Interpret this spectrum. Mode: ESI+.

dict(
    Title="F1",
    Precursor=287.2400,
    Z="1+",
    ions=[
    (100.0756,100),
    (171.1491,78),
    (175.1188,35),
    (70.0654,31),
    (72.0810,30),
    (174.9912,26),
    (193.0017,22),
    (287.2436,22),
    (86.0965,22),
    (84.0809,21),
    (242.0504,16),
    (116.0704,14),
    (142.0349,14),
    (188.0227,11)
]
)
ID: By mass alone: 86.0965 C5H12N+, 84.0809 C5H10N+, 72.0810 C4H10N+, 70.0654 C4H8N+. Formula: undetermined. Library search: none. Observed at 20 s.

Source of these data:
Sample origin: Homo sapiens
MS platform: Q Exactive
Study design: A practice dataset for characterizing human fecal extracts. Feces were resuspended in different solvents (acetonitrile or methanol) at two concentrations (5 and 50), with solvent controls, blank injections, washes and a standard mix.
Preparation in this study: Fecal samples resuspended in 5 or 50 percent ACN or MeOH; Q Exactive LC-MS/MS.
Sample metadata: material: feces; extract: 50% methanol
Project: Fecal characterization test dataset
Repository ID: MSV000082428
